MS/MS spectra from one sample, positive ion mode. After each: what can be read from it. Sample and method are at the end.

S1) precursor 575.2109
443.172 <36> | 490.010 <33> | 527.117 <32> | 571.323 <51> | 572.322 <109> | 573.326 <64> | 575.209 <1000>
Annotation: Best ion formula, uncertain: C27H36NaO12+. A better scan would help confirm this. Observed at 3.3 min.

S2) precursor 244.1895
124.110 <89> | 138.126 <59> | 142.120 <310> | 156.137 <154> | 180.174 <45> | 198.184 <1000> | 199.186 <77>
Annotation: Likely formula C13H25NO3 ([M+H]+, ion C13H26NO3+). Likely class: Carboxylic acids and derivatives. A better scan would help confirm this. Observed at 3.6 min.
Fragment ions: 198.184 C12H24NO+ loss of CH2O2; 180.174 C12H22N+ loss of CH2O2 + H2O; 156.137 C9H18NO+ loss of C4H8O2

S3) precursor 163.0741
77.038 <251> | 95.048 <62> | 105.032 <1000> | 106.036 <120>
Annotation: Best ion formula, uncertain: C10H11O2+. A better scan would help confirm this. Observed at 4.5 min.
Fragment ions: 105.032 C7H5O+ loss of C3H6O; 95.048 C6H7O+ loss of C4H4O; 77.038 C6H5+ loss of C4H6O2
Possible structures (probability): Allyl benzoate, C=CCOC(=O)c1ccccc1 as [M+H]+: 20%; Benzoylacetone, CC(=O)CC(=O)c1ccccc1 as [M+H]+: 6%; 3-hydroxypropyl benzoate, O=C(OCCCO)c1ccccc1 as [M+H-H2O]+: 3%; something else: 71%

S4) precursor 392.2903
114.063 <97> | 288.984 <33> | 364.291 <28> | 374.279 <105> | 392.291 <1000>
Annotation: Best ion formula, uncertain: C22H38N3O3+. A better scan would help confirm this. Observed at 5.3 min.

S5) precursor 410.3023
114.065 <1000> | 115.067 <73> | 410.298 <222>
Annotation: Best ion formula, uncertain: C22H40N3O4+. Another ion of the same compound would help confirm this. Observed at 5.3 min.
Fragment ions: 410.298 C22H40N3O4+ (precursor); 114.065 C4H8N3O+

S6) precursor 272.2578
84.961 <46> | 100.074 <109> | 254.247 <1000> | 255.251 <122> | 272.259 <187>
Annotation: Likely formula C16H33NO2 ([M+H]+, ion C16H34NO2+). Observed at 5.4 min.
Fragment ions: 272.259 C16H34NO2+ (precursor); 254.247 C16H32NO+ loss of H2O; 100.074 C5H10NO+ loss of C11H24O
Possible structures for C16H33NO2 [M+H]+ (probability): CCCCCCCCCCCCN1CCOC(O)C1 (in silico): 11%; something else: 89%

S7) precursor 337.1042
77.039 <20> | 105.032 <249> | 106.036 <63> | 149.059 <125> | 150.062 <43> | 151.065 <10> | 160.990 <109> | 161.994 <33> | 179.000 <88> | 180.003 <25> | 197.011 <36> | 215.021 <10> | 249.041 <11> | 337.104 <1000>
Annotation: Likely Diethylene glycol dibenzoate, O=C(OCCOCCOC(=O)c1ccccc1)c1ccccc1 (C18H18O5, [M+Na]+). Observed at 6.0 min.

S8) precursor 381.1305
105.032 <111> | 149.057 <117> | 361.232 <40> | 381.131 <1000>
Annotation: Likely Triethylene glycol dibenzoate, O=C(OCCOCCOCCOC(=O)c1ccccc1)c1ccccc1 (C20H22O6, [M+Na]+). Observed at 6.1 min.
Fragment ions: 381.131 C20H22NaO6+ (precursor); 149.057 C7H10NaO2+
Possible structures for C20H22O6 [M+Na]+ (probability): Triethylene glycol dibenzoate, O=C(OCCOCCOCCOC(=O)c1ccccc1)c1ccccc1: 77%; 2-[2-[2-(2-benzoyloxyethoxy)ethoxy]ethyl]benzoic acid, O=C(OCCOCCOCCc1ccccc1C(=O)O)c1ccccc1: 5%; something else: 18%

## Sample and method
Organism: Homo sapiens
MS platform: maXis
Study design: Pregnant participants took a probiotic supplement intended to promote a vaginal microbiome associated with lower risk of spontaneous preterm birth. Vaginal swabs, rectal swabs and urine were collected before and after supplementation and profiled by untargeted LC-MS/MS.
Material: vaginal swab
Treatment: before probiotic supplement
Clinical group: pregnant
Method: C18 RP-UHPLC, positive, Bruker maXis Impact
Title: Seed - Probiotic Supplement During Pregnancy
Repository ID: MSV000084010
